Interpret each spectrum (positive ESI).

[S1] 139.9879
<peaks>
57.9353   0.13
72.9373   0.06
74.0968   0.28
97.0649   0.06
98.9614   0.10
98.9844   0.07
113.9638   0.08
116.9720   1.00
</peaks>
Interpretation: Reads as inorganic or metal-containing ion. Estimated probability 0.80. RT 533 s.

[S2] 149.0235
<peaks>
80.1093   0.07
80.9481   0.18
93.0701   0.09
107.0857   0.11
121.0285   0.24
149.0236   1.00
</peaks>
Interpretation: Ion formula C8H5O3+; adduct and structure open. RT 534 s.

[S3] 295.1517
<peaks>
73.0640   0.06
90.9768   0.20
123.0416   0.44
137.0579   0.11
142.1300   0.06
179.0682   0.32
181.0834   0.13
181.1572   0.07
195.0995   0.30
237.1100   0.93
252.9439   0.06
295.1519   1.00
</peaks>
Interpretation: C14H24NaO5+; most likely C14H24O5 as [M+Na]+. No structure assigned. Estimated probability 0.82. RT 536 s.
Annotated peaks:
  73.0640 C4H9O+
  123.0416 C5H8NaO2+
  137.0579 C6H10NaO2+
  179.0682 C8H12NaO3+
  181.0834 C8H14NaO3+
  181.1572 C10H22NaO+
  195.0995 C9H16NaO3+
  237.1100 C11H18NaO4+ (loss of C3H6O)
  295.1519 C14H24NaO5+ (precursor)
Candidates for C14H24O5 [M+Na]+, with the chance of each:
  CC(CC1COC(C)(C)O1)C1OC(C)(C)OC1C=O: 10%
  CC=CC1OC(C)(C)OC1C(O)C1COC(C)(C)O1: 5%
  none of these: 85%

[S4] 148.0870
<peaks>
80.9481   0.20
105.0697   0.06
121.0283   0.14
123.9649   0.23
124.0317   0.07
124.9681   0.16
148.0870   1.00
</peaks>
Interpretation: Ion formula C8H10N3+; adduct and structure open. This scan alone may not settle the call. RT 537 s.

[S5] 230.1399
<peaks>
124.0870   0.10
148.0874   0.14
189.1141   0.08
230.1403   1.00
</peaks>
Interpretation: Best ion formula, uncertain: C12H16N5+. Estimated probability 0.67. RT 542 s.
Annotated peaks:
  124.0870 C6H10N3+
  148.0874 C8H10N3+ (loss of C4H6N2)
  189.1141 C10H13N4+ (loss of C2H3N)
  230.1403 C12H16N5+ (precursor)

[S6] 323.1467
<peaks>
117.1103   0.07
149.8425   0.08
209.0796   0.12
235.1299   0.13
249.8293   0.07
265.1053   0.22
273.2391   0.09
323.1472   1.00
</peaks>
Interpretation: Best ion formula, uncertain: C15H24NaO6+. Estimated probability 0.74. RT 553 s.
Annotated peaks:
  209.0796 C9H14NaO4+
  235.1299 C12H20NaO3+ (loss of C3H4O3)
  265.1053 C12H18NaO5+ (loss of C3H6O)
  323.1472 C15H24NaO6+ (precursor)

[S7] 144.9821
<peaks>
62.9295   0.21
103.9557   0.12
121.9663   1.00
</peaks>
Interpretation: Reads as inorganic or metal-containing ion. Estimated probability 0.80. RT 562 s.

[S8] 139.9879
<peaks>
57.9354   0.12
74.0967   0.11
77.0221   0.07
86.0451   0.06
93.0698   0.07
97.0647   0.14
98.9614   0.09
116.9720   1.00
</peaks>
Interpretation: Reads as inorganic or metal-containing ion. Estimated probability 0.80. RT 563 s.

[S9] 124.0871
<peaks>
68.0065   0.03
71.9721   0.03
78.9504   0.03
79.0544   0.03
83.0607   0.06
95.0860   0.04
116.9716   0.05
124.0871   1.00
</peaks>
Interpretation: Ion formula C6H10N3+; adduct and structure open. RT 579 s.

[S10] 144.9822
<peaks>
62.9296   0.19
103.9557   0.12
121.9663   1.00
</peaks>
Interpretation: Reads as inorganic or metal-containing ion. Estimated probability 0.80. RT 593 s.

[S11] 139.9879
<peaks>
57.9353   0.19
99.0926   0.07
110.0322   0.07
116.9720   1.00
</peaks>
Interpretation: Reads as inorganic or metal-containing ion. Estimated probability 0.65. RT 593 s.

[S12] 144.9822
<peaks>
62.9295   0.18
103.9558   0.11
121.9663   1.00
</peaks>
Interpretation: Reads as inorganic or metal-containing ion. Estimated probability 0.80. RT 623 s.

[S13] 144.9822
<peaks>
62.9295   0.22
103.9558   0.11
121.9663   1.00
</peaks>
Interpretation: Reads as inorganic or metal-containing ion. Estimated probability 0.80. RT 653 s.

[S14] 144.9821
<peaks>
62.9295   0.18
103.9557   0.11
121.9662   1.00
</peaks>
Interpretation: Reads as inorganic or metal-containing ion. Estimated probability 0.80. RT 683 s.

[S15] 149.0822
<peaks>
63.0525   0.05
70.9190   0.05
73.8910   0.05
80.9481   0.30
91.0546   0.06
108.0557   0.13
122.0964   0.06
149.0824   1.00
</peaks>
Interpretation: Ion formula C7H9N4+; adduct and structure open. This scan alone may not settle the call. RT 706 s.

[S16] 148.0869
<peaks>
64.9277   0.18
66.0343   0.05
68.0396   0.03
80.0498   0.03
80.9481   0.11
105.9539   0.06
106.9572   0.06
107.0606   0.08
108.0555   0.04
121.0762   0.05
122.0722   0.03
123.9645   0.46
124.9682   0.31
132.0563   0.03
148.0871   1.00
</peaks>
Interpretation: Best ion formula, uncertain: C8H10N3+. RT 707 s.

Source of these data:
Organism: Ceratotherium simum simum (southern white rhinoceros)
Acquired on: Q Exactive
Health: healthy
Sex: female
Method: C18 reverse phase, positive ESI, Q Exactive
Extract: methanol-water (1:1)
Latitude and longitude as deposited: 32.88 N, 117.23 W
Setting: zoo
Material: feces
Data set: SD Zoo - Rhino fecal samples 2019
MassIVE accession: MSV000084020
